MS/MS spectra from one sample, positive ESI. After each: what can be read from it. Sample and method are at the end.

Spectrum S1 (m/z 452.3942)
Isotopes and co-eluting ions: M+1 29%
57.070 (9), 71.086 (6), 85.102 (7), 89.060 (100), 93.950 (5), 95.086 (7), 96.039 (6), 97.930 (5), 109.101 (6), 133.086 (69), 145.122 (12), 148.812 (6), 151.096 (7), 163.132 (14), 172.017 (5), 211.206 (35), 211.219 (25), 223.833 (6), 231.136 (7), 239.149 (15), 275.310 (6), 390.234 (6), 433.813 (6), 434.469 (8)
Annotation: Ion C24H54NO6+, likely [M+NH4]+ of C24H50O6; structure open. Class: Organooxygen compounds. This scan alone may not settle the call. RT 23.3 min. Energy setting: 30.
Possible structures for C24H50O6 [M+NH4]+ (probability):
CCCCCCCCCCCCCCOCCOCCOCCOCCOCCO (0.28)
CCCCCCCCCCCCC(C)OCCOCCOCCOCCOCCO (in silico) (0.06)
something else (0.66)
Peak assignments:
m/z 57.070 C4H9+
m/z 71.086 C5H11+
m/z 85.102 C6H13+
m/z 95.086 C7H11+
m/z 109.101 C8H13+
m/z 145.122 C8H17O2+
m/z 151.096 C6H15O4+
m/z 163.132 C8H19O3+
m/z 211.206 C14H27O+
m/z 239.149 C10H23O6+

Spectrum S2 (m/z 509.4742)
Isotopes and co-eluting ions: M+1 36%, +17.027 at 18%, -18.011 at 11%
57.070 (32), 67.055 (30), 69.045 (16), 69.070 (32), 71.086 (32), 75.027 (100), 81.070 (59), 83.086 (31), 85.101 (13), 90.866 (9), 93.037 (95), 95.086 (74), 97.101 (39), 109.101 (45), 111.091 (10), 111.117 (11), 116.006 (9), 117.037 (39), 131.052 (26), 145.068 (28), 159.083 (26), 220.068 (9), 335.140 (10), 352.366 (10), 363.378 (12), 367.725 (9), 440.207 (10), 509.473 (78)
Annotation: Low-mass fragments fit 111.117 C8H15+, 109.101 C8H13+, 97.101 C7H13+, 95.086 C7H11+, 85.101 C6H13+, 83.086 C6H11+, 81.070 C6H9+, 71.086 C5H11+, 69.070 C5H9+, 69.045 C3H5N2+, 67.055 C5H7+. Ranked ion formulas (unconfirmed): C33H65OS+, score 0.44. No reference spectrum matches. RT 23.3 min. Energy setting: 30.

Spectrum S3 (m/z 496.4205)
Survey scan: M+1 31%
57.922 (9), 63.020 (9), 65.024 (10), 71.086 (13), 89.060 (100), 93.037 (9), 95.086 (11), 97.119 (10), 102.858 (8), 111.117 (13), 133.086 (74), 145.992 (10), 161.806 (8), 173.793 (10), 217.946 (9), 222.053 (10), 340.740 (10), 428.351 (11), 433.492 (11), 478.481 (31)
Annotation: Best ion formula, uncertain: C26H58NO7+. This spectrum alone may not be enough to confirm it. RT 23.3 min. Energy setting: 30.
Possible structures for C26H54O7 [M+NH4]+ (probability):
3,6,9,12,15,18-Hexaoxadotriacontan-1-ol, CCCCCCCCCCCCCCOCCOCCOCCOCCOCCOCCO (0.18)
CCCCCCCCCCCCC(C)OCCOCCOCCOCCOCCOCCO (in silico) (0.03)
something else (0.79)
Peak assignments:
m/z 65.024 CH5O3+
m/z 71.086 C5H11+
m/z 95.086 C7H11+
m/z 111.117 C8H15+

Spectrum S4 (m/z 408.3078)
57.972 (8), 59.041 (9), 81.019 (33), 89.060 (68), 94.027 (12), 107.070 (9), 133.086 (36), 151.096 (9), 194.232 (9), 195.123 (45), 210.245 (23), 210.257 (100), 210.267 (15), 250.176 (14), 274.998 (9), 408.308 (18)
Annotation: Low-mass fragments fit 151.096 C6H15O4+, 133.086 C6H13O3+, 107.070 C4H11O3+, 89.060 C4H9O2+. No formula scored well. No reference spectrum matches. The spectrum may be mixed. RT 23.3 min. Energy setting: 30.

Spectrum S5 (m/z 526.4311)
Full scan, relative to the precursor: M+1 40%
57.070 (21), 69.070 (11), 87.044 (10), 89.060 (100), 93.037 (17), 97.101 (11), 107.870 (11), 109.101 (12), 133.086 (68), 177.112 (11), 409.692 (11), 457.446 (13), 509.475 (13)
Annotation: Best ion formula, uncertain: C27H60NO8+. RT 23.3 min. Energy setting: 30.
Possible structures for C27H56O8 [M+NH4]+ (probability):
CCCCCCCCCCCCCOCCOCCOCCOCCOCCOCCOCCO (0.11)
CC(C)CCCCCCCCCCOCCOCCOCCOCCOCCOCCOCCO (0.03)
CCCCCCCCCCCC(C)OCCOCCOCCOCCOCCOCCOCCO (in silico) (0.03)
something else (0.83)
Peak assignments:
m/z 57.070 C4H9+
m/z 69.070 C5H9+
m/z 87.044 C4H7O2+
m/z 97.101 C7H13+
m/z 109.101 C8H13+

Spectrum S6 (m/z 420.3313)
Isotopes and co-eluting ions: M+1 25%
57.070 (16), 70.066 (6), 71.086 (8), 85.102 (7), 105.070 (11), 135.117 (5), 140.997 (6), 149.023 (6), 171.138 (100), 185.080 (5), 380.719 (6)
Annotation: Likely Triethylene glycol bis(2-ethylhexanoate), CCCCC(CC)C(=O)OCCOCCOCCOC(=O)C(CC)CCCC or a close isomer (C22H42O6, [M+NH4]+). RT 23.3 min. Energy setting: 30.
Possible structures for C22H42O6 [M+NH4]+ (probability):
Triethylene glycol bis(2-ethylhexanoate), CCCCC(CC)C(=O)OCCOCCOCCOC(=O)C(CC)CCCC (0.37)
something else (0.63)
Peak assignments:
m/z 57.070 C4H9+
m/z 71.086 C5H11+
m/z 85.102 C6H13+
m/z 105.070 C8H9+
m/z 135.117 C10H15+
m/z 171.138 C10H19O2+

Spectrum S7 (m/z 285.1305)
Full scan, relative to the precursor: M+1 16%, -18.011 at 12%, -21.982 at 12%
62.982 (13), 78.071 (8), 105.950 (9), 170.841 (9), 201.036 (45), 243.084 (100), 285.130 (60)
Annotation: Neutral losses: C3H6 to 243.084. Ranked ion formulas (unconfirmed): C18H21OS+, score 0.28. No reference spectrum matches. RT 23.3 min. Energy setting: 30.

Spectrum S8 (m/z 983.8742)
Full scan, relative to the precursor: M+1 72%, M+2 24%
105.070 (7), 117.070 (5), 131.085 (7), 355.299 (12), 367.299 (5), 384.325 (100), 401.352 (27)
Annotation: Low-mass fragments fit 131.085 C10H11+, 117.070 C9H9+, 105.070 C8H9+. No formula scored well. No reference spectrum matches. RT 23.3 min. Energy setting: 30.

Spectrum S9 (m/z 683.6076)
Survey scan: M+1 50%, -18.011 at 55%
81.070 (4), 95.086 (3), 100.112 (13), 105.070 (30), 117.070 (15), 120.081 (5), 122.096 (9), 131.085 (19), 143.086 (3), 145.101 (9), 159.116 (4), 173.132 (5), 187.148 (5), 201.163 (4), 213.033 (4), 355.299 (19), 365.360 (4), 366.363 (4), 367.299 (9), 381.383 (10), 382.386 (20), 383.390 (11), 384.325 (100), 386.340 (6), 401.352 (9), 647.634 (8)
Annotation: Low-mass fragments fit 145.101 C11H13+, 131.085 C10H11+, 122.096 C8H12N+, 117.070 C9H9+, 105.070 C8H9+, 100.112 C6H14N+. No formula scored well. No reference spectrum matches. RT 23.3 min. Energy setting: 30.

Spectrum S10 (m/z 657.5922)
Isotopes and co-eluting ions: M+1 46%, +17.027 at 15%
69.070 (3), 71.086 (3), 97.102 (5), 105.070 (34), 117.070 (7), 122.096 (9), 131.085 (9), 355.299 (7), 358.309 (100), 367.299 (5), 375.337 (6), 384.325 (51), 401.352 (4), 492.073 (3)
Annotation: Best ion formula, uncertain: C42H77N2O3+. RT 23.3 min. Energy setting: 30.

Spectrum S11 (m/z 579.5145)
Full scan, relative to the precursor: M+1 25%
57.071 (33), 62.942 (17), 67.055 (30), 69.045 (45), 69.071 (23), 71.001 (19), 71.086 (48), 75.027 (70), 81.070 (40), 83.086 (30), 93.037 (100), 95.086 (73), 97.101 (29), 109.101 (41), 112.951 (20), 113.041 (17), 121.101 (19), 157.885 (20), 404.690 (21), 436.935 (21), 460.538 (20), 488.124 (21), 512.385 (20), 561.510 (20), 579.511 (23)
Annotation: Low-mass fragments fit 109.101 C8H13+, 97.101 C7H13+, 95.086 C7H11+, 83.086 C6H11+, 81.070 C6H9+, 71.086 C5H11+, 69.045 C3H5N2+, 67.055 C5H7+. No formula scored well. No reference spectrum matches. RT 23.3 min. Energy setting: 30.

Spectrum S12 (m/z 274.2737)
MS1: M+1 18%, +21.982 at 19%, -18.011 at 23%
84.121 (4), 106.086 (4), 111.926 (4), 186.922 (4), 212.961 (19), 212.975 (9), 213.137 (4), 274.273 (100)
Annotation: Best ion formula, uncertain: C16H36NO2+. RT 23.3 min. Energy setting: 30.

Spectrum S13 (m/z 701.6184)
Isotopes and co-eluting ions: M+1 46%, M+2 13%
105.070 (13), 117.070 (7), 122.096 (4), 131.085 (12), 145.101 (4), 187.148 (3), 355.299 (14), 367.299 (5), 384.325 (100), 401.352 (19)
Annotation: Best ion formula, uncertain: C42H82N2NaO4+. This ion alone may not settle the call. RT 23.3 min. Energy setting: 30.
Peak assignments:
m/z 105.070 C8H9+
m/z 117.070 C9H9+
m/z 122.096 C8H12N+
m/z 131.085 C10H11+
m/z 355.299 C23H40NaO+
m/z 367.299 C26H39O+
m/z 384.325 C24H43NNaO+
m/z 401.352 C24H46N2NaO+

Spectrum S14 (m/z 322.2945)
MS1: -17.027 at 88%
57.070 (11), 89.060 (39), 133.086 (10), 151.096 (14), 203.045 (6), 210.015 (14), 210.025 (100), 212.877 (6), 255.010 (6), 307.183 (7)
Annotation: Best ion formula, uncertain: C17H40NO4+. This ion alone may not settle the call. Much of the strong signal is not assigned to this ion. RT 23.3 min. Energy setting: 30.

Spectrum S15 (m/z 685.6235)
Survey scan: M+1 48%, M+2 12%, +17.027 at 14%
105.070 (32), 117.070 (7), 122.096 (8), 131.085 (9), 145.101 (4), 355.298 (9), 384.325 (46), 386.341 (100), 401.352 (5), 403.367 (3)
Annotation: Best ion formula, uncertain: C44H81N2O3+. RT 23.3 min. Energy setting: 30.

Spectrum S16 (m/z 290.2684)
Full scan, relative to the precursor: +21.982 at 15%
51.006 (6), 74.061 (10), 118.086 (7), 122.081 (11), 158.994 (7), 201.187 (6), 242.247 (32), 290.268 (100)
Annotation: Ion C16H36NO3+, likely [M+H]+ of C16H35NO3; structure open. RT 23.3 min. Energy setting: 30.

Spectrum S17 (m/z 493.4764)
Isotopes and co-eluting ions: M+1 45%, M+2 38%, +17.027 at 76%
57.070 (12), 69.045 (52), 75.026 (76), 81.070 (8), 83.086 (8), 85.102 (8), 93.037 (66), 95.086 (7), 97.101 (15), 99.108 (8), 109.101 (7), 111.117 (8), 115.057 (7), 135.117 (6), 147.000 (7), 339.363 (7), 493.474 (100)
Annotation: Low-mass fragments fit 135.117 C10H15+, 111.117 C8H15+, 109.101 C8H13+, 97.101 C7H13+, 95.086 C7H11+, 85.102 C6H13+, 83.086 C6H11+, 81.070 C6H9+, 69.045 C3H5N2+. No formula scored well. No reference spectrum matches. RT 23.3 min. Energy setting: 30.

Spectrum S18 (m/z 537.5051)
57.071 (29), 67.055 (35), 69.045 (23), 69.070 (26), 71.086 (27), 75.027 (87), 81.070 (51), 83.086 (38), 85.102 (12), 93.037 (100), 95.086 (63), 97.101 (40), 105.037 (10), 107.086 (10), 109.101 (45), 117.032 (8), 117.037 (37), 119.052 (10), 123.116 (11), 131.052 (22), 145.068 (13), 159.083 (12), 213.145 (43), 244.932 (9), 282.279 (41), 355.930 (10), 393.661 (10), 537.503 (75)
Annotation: Low-mass fragments fit 109.101 C8H13+, 107.086 C8H11+, 97.101 C7H13+, 95.086 C7H11+, 85.102 C6H13+, 83.086 C6H11+, 81.070 C6H9+, 71.086 C5H11+, 69.070 C5H9+, 67.055 C5H7+. Ranked ion formulas (unconfirmed): C35H69OS+, score 0.20. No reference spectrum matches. The spectrum may be mixed. RT 23.3 min. Energy setting: 30.

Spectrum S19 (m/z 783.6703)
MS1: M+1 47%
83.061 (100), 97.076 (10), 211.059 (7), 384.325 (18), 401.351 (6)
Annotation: Low-mass fragments fit 97.076 C5H9N2+, 83.061 C4H7N2+. No formula scored well. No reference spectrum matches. RT 23.3 min. Energy setting: 30.

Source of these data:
Instrument: Thermo Q Exactive HF-X Orbitrap
Preparation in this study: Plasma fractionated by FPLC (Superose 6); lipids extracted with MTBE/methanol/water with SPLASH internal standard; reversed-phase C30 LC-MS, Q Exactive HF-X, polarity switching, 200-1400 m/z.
Sample: run type: pooled QC; method: reversed phase C30, polarity switching; sample source: Plasma VLDL Fraction; chromatography: Reversed phase; Thermo Accucore C30 (150 x 2.1 mm, 2.6 µm); sec fraction: QC Pool
Data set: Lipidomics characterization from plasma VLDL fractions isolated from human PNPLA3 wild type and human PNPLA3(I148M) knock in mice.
